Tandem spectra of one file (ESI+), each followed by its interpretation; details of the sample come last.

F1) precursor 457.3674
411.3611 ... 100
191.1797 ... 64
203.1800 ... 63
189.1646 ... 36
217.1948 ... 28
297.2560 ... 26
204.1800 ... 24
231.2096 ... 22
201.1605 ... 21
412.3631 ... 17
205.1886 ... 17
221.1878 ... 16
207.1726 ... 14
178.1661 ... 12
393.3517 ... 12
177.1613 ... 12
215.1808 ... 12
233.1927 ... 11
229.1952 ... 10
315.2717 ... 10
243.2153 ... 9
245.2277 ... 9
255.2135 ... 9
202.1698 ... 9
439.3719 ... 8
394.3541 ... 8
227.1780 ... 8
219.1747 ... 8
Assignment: Ion C30H49O3+, likely [M+H]+ of C30H48O3; structure open. A better scan would help confirm this. Estimated probability 0.71. RT 474 s.
Peak formulas, by exact mass: 411.3611 C29H47O+ loss of CH2O2; 393.3517 C29H45+ loss of CH2O2 + H2O; 297.2560 C22H33+; 231.2096 C17H27+; 229.1952 C17H25+; 219.1747 C15H23O+; 217.1948 C16H25+; 203.1800 C15H23+; 191.1797 C14H23+; 189.1646 C14H21+
Ranked candidates for C30H48O3 [M+H]+: Oleanolic acid, CC1(C)CCC2(C(=O)O)CCC3(C)C(=CCC4C5(C)CCC(O)C(C)(C)C5CCC43C)C2C1 (5%); CC(C)C1CCC2(C(=O)O)CCC3(C)C(=CCC4C5(C)CCC(O)C(C)(C)C5CCC43C)C12 (5%); CC1CCC2(OC=O)CCC3(C)C(=CCC4C5(C)CCC(O)C(C)(C)C5CCC43C)C2C1C (4%); Ursolic acid, CC1CCC2(C(=O)O)CCC3(C)C(=CCC4C5(C)CCC(O)C(C)(C)C5CCC43C)C2C1C (3%); other (83%)

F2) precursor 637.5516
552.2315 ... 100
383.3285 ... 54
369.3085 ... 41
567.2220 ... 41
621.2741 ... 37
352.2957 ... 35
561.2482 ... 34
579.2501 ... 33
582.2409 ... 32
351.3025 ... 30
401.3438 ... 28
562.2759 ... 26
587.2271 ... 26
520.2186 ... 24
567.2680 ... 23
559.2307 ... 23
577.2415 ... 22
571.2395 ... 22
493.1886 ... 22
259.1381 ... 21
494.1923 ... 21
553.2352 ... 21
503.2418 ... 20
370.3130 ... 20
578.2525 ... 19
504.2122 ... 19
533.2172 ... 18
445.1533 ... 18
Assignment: Ion formula probably C38H73N2O5+. Some main peaks are unassigned, so the spectrum may be mixed. RT 472 s.

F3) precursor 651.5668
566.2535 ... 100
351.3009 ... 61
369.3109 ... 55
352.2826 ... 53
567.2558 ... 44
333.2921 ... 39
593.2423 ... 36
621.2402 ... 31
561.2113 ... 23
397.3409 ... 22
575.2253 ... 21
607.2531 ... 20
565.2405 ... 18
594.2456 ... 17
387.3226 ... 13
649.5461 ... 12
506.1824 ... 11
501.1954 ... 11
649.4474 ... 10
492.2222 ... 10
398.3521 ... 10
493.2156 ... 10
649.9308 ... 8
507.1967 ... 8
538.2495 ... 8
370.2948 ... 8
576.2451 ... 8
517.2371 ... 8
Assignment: Ion formula probably C39H75N2O5+. A better scan would help confirm this. Some main peaks are unassigned, so the spectrum may be mixed. RT 465 s.

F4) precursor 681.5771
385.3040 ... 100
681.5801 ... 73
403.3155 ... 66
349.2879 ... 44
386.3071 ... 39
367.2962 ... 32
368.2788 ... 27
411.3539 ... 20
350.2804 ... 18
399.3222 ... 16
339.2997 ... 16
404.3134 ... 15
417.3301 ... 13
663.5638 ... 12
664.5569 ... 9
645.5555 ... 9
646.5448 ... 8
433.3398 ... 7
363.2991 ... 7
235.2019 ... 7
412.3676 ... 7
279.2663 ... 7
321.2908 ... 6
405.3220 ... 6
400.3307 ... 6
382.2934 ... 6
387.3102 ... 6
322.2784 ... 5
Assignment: Ion C40H77N2O6+, likely [M+H]+ of C40H76N2O6; structure open. Likely class: Carboxylic acids and derivatives. Estimated probability 0.86. RT 506 s.
Peak formulas, by exact mass: 681.5801 C40H77N2O6+ (precursor); 663.5638 C40H75N2O5+ loss of H2O; 645.5555 C40H73N2O4+ loss of 2 H2O; 417.3301 C22H45N2O5+; 403.3155 C21H43N2O5+; 399.3222 C22H43N2O4+; 385.3040 C21H41N2O4+; 382.2934 C22H40NO4+; 368.2788 C21H38NO4+; 367.2962 C21H39N2O3+; 363.2991 C22H39N2O2+; 350.2804 C22H38O3+•; 349.2879 C26H37+; 339.2997 C20H39N2O2+; 321.2908 C20H37N2O+; 235.2019 C11H27N2O3+

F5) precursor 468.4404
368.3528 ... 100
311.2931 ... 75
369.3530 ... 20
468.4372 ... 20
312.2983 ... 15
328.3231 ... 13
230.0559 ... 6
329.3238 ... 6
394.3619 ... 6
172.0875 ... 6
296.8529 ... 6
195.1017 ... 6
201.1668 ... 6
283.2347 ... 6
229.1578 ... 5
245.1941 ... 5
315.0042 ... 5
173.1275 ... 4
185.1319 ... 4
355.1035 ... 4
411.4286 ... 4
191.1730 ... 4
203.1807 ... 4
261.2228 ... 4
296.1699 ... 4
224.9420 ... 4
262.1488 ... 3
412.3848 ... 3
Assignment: The ion is C29H58NO3+. A better scan would help confirm this. Estimated probability 0.96. RT 482 s.
Peak formulas, by exact mass: 468.4372 C29H58NO3+ (precursor); 369.3530 C27H45+ loss of C2H13NO3; 368.3528 C23H46NO2+; 311.2931 C20H39O2+; 185.1319 C14H17+

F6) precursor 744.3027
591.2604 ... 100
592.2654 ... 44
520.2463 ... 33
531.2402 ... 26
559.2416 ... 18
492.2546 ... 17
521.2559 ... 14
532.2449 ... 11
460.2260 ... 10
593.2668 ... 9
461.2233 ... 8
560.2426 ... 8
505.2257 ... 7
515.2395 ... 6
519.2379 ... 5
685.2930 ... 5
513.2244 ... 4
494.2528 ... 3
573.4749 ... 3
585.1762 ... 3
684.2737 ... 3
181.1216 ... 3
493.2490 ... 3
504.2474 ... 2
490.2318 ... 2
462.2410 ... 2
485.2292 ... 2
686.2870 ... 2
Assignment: Formula candidates: C38H50NO12S+ (score 0.23, explains 98%). RT 459 s.

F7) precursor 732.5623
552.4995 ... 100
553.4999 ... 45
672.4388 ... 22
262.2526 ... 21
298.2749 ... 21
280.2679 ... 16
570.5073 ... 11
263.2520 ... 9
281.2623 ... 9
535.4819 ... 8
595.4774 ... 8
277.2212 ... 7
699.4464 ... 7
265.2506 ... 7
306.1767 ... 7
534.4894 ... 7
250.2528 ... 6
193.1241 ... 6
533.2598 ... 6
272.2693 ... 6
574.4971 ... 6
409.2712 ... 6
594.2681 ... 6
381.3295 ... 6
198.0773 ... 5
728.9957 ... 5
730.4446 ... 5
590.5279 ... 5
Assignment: Ion C40H78NO10+, likely [M+H]+ of C40H77NO10; structure open. Estimated probability 0.89. RT 551 s.
Peak formulas, by exact mass: 595.4774 C32H67O9+; 570.5073 C34H68NO5+; 552.4995 C34H66NO4+; 534.4894 C34H64NO3+; 298.2749 C18H36NO2+; 262.2526 C18H32N+; 250.2528 C17H32N+

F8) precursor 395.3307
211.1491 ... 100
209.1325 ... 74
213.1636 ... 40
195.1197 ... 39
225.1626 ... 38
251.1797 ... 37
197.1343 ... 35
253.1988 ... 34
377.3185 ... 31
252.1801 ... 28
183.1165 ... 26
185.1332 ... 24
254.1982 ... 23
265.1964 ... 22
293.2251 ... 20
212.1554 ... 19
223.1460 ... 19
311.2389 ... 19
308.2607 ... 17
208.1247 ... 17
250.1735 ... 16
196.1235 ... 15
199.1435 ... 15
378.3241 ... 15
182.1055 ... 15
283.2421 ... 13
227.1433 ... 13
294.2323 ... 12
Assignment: Ion formula probably C28H43O+. RT 535 s.

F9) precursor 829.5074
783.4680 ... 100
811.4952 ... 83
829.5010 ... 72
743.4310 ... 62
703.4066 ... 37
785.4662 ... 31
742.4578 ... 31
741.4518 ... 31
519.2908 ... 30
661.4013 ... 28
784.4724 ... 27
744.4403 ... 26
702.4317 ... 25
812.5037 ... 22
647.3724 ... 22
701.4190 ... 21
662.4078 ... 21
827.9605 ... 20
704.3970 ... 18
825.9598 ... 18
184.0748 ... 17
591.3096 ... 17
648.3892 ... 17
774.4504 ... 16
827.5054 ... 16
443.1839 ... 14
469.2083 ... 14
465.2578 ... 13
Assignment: Neutral losses: H2O to 811.4952, C2H6O to 783.4680. RT 518 s.

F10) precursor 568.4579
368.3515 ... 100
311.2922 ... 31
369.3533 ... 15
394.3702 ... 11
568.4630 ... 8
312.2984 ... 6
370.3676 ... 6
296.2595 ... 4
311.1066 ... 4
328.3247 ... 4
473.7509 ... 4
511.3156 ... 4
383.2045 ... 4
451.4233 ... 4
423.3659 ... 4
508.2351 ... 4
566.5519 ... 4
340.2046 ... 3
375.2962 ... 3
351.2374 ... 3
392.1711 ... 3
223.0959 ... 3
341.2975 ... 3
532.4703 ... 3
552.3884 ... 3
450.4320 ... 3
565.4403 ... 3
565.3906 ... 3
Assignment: Ion C33H62NO6+, likely [M+H]+ of C33H61NO6; structure open. A better scan would help confirm this. Estimated probability 0.76. RT 486 s.
Peak formulas, by exact mass: 568.4630 C33H62NO6+ (precursor); 370.3676 C23H48NO2+; 368.3515 C23H46NO2+
Ranked candidates for C33H61NO6 [M+H]+: CCCCCCCCCCCCCCCCCC(=O)OCCN1C(C)(C)CC(OC(=O)CCC(=O)O)CC1(C)C (in silico) (15%); other (85%)

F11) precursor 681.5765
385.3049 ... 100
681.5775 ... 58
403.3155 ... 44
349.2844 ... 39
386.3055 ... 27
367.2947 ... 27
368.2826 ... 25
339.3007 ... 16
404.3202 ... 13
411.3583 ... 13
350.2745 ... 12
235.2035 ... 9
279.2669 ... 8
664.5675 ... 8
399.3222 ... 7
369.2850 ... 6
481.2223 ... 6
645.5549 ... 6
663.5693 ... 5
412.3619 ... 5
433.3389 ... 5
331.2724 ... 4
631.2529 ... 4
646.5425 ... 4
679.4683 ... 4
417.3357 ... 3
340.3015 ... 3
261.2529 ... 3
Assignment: Tentatively CCCCCCCCCCCCCC(CC(=O)NC(CCCN)C(=O)O)OC(=O)C(O)CCCCCCCCC1CC1CCCCCC or a related isomer (C40H76N2O6, [M+H]+). Estimated probability 0.50. RT 523 s.
Peak formulas, by exact mass: 681.5775 C40H77N2O6+ (precursor); 663.5693 C40H75N2O5+ loss of H2O; 645.5549 C40H73N2O4+ loss of 2 H2O; 411.3583 C24H47N2O3+; 403.3155 C21H43N2O5+; 399.3222 C22H43N2O4+; 385.3049 C21H41N2O4+; 368.2826 C24H36N2O+•; 367.2947 C21H39N2O3+; 349.2844 C21H37N2O2+; 339.3007 C20H39N2O2+; 279.2669 C19H35O+

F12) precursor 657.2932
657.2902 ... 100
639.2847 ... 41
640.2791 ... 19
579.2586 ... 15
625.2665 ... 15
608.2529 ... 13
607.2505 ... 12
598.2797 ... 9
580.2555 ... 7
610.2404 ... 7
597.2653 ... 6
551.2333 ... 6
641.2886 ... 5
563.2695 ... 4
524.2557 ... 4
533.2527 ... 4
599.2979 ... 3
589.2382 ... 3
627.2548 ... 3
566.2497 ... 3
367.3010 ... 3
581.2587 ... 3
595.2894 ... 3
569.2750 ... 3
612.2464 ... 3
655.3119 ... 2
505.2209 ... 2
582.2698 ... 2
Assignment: Ion C36H41N4O8+, likely [M+H]+ of C36H40N4O8; structure open. RT 458 s.

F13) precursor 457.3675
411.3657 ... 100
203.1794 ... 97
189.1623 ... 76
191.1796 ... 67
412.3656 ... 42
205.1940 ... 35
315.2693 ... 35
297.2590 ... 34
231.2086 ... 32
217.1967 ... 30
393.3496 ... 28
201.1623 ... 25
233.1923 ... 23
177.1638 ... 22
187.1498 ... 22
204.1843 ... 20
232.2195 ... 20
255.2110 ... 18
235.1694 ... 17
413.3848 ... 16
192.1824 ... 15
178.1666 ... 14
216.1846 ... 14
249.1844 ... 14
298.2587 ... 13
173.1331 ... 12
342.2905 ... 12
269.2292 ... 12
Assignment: The ion is C30H49O3+. A better scan would help confirm this. RT 475 s.

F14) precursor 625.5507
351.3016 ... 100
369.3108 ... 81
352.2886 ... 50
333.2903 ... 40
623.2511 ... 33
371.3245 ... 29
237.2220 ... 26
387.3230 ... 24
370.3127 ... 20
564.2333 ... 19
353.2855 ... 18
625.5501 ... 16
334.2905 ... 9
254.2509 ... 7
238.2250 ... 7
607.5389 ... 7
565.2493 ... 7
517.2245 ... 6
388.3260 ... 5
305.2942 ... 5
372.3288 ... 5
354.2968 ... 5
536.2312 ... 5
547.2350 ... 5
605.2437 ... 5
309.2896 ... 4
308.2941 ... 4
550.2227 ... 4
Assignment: Tentatively CCCCCCCCCCCCCCCC(=O)OC(CCCCCCCCCCCCC)CC(=O)NC(CCCN)C(=O)O or a related isomer (C37H72N2O5, [M+H]+). Likely class: Carboxylic acids and derivatives. Estimated probability 0.50. RT 465 s.
Peak formulas, by exact mass: 625.5501 C37H73N2O5+ (precursor); 607.5389 C37H71N2O4+ loss of H2O; 387.3230 C21H43N2O4+; 369.3108 C21H41N2O3+; 351.3016 C21H39N2O2+; 333.2903 C21H37N2O+; 309.2896 C19H37N2O+; 308.2941 C20H38NO+; 305.2942 C20H37N2+; 237.2220 C16H29O+
Ranked candidates for C37H72N2O5 [M+H]+: CCCCCCCCCCCCCCCC(=O)OC(CCCCCCCCCCCCC)CC(=O)NC(CCCN)C(=O)O (14%); CCCCCCCCCCCCCCCC(=O)OC(CCCCCCCC)CCCCCCC(=O)NC(CCCN)C(=O)O (4%); other (82%)

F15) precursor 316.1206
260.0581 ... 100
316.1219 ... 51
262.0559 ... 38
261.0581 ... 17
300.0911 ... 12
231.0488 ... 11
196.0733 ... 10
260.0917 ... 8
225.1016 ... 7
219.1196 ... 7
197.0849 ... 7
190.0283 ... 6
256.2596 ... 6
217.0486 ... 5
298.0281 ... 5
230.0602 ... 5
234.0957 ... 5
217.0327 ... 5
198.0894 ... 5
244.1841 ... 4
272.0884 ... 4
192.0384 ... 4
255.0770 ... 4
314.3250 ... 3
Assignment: Likely Bumetrizole, Cc1cc(-n2nc3ccc(Cl)cc3n2)c(O)c(C(C)(C)C)c1 (C17H18ClN3O, [M+H]+). A better scan would help confirm this. Estimated probability 0.81. RT 542 s.
Peak formulas, by exact mass: 316.1219 C17H19ClN3O+ (precursor); 260.0581 C13H11ClN3O+ loss of C4H8; 225.1016 C14H13N2O+ loss of C3H6ClN
Ranked candidates for C17H18ClN3O [M+H]+: Bumetrizole, Cc1cc(-n2nc3ccc(Cl)cc3n2)c(O)c(C(C)(C)C)c1 (81%); other (19%)

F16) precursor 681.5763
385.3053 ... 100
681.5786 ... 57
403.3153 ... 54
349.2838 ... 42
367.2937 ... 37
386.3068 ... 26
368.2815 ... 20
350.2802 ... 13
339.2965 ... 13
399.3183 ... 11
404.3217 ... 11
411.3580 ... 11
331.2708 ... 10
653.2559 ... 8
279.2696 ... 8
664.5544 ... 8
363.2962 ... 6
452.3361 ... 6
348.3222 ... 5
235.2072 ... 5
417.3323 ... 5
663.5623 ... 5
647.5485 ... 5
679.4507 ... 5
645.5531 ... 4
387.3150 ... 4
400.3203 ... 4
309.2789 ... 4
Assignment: Ion C40H77N2O6+, likely [M+H]+ of C40H76N2O6; structure open. Estimated probability 0.86. RT 511 s.
Peak formulas, by exact mass: 681.5786 C40H77N2O6+ (precursor); 645.5531 C40H73N2O4+ loss of 2 H2O; 452.3361 C26H46NO5+; 417.3323 C22H45N2O5+; 411.3580 C24H47N2O3+; 403.3153 C21H43N2O5+; 385.3053 C21H41N2O4+; 368.2815 C24H36N2O+•; 367.2937 C21H39N2O3+; 350.2802 C22H38O3+•; 349.2838 C21H37N2O2+

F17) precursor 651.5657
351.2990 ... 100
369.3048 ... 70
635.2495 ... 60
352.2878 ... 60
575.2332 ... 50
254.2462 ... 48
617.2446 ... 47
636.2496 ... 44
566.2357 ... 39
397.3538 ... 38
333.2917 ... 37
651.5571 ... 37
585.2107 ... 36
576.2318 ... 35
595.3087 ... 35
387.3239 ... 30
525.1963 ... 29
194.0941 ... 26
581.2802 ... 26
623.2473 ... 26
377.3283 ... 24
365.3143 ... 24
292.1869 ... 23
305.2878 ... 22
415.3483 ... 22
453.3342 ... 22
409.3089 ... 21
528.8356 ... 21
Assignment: The ion is C39H75N2O5+. A better scan would help confirm this. Some main peaks are unassigned, so the spectrum may be mixed. RT 448 s.

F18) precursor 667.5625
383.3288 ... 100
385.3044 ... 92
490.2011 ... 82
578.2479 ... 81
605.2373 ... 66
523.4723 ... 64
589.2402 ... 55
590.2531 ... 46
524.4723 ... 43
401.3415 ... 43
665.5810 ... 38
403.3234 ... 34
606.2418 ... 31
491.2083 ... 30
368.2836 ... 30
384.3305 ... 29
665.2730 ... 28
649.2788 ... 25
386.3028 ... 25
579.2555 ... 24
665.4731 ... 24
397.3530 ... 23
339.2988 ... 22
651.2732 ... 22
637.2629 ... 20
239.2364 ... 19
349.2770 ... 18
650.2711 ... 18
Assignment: Ion formula probably C39H75N2O6+. A better scan would help confirm this. Some main peaks are unassigned, so the spectrum may be mixed. RT 512 s.

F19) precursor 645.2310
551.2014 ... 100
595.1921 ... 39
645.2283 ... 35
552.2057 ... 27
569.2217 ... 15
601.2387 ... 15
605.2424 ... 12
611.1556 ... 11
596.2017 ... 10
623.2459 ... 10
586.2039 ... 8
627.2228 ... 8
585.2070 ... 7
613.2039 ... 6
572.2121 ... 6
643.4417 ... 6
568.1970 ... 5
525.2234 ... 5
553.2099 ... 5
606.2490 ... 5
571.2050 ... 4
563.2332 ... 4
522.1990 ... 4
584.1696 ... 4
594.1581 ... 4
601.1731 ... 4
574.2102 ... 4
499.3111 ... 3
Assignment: Ion formula probably C35H34N4NaO7+. This ion alone may not settle the call. Estimated probability 0.79. RT 449 s.
Peak formulas, by exact mass: 645.2283 C35H34N4NaO7+ (precursor); 627.2228 C35H32N4NaO6+ loss of H2O; 613.2039 C34H30N4NaO6+ loss of CH4O; 601.2387 C34H34N4NaO5+ loss of CO2; 551.2014 C32H32NaO7+ loss of C3H2N4

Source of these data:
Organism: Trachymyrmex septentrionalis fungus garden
Mass spectrometer: maXis
Method: C18 reversed phase, ESI, maXis Q-TOF
Extract: dichloromethane/methanol
Material: fungus garden
Project: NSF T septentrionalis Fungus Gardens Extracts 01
